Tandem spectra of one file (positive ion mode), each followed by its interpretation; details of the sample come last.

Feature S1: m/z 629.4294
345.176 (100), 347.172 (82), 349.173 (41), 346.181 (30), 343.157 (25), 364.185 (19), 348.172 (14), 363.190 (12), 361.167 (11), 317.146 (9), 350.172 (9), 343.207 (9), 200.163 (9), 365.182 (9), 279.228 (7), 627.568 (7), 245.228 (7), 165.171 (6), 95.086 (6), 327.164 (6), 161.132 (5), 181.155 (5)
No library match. No confident formula. Low-mass fragments fit 161.132 C12H17+, 95.086 C7H11+. Retention time: 10.2 min.

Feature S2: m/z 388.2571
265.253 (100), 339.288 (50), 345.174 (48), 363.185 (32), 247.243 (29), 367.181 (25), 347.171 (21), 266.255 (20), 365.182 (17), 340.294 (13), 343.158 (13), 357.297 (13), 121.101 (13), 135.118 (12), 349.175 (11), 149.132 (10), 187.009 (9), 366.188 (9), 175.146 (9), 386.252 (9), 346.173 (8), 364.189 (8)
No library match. No confident formula. Low-mass fragments fit 149.132 C11H17+, 135.118 C10H15+. Retention time: 9.3 min.

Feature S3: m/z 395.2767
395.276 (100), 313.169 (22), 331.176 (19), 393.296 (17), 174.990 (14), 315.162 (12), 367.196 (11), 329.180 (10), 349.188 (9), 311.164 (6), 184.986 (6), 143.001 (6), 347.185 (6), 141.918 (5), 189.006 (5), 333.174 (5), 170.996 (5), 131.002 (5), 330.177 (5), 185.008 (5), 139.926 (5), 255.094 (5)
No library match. No confident formula. Retention time: 10.0 min.

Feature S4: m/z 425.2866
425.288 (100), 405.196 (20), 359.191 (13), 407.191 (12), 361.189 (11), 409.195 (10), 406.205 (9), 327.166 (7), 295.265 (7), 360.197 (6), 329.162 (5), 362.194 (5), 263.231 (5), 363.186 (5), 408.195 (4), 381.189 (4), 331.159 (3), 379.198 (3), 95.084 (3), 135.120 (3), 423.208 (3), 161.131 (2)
Tentative composition C22H42NaO6+. Another ion of the same compound would help confirm this. Retention time: 9.5 min.

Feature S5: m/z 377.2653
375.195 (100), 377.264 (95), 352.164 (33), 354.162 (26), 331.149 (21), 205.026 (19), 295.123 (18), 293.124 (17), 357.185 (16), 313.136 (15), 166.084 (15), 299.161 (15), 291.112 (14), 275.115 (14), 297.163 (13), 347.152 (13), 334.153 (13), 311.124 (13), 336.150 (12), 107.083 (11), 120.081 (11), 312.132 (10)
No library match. No confident formula. Low-mass fragments fit 120.081 C8H10N+. Retention time: 8.9 min.

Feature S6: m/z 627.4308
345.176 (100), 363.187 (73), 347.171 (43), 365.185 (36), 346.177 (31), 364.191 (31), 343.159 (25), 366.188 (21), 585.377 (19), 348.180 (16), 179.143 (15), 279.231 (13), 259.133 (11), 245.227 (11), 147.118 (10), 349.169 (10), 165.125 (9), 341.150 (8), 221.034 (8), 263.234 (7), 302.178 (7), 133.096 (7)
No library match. No confident formula. Low-mass fragments fit 147.118 C11H15+. Retention time: 10.1 min.

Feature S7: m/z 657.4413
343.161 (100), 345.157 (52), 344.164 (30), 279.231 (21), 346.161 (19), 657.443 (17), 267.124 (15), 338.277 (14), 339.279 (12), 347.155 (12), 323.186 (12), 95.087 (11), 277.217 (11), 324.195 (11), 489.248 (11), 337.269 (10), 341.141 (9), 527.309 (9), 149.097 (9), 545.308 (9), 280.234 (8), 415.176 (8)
Tentative composition C39H61O8+. This scan alone may not settle the call. Retention time: 9.6 min.

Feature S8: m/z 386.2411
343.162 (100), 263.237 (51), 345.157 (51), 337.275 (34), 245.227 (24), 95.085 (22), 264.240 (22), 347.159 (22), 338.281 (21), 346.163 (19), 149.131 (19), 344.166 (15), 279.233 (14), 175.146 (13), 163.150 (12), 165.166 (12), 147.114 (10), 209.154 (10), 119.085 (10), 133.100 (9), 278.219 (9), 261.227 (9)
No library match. No confident formula. Low-mass fragments fit 119.085 C9H11+. Retention time: 8.6 min.

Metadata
Organism or sample type: Homo sapiens
Acquired on: maXis
Study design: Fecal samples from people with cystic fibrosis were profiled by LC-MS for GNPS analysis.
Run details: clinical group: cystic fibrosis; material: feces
Dataset: CF Fecal study
